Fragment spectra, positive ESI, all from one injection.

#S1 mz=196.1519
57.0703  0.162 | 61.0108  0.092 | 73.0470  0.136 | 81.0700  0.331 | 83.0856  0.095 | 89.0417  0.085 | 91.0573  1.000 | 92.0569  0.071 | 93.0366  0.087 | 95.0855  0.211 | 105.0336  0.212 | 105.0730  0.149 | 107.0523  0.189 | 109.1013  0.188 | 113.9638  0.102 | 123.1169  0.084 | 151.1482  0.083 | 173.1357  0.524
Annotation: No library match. No confident formula. Observed at 5.1 min.

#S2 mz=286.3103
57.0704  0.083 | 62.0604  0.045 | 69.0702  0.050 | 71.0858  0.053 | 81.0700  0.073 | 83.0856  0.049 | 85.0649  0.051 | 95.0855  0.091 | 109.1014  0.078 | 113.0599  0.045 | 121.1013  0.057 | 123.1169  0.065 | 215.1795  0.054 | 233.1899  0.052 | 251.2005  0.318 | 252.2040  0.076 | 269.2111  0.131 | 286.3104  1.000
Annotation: Composition C18H40NO+; not identified further. This scan alone may not settle the call. Observed at 5.1 min.

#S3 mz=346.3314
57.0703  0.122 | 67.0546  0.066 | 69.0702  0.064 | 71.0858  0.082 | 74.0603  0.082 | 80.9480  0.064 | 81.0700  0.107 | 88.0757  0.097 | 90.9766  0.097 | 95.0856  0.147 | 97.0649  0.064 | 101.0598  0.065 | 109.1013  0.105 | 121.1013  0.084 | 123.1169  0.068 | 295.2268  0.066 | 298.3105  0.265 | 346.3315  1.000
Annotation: Best ion formula, uncertain: C20H44NO3+. Confidence 0.60. Observed at 5.2 min.
Annotated peaks: 57.0703 C4H9+; 67.0546 C5H7+; 69.0702 C5H9+; 71.0858 C5H11+; 74.0603 C3H8NO+; 81.0700 C6H9+; 88.0757 C4H10NO+; 95.0856 C7H11+; 97.0649 C6H9O+; 101.0598 C5H9O2+; 109.1013 C8H13+; 121.1013 C9H13+; 123.1169 C9H15+; 298.3105 C19H40NO+ (CH4O2 lost); 346.3315 precursor

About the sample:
Run details: blank or medium control
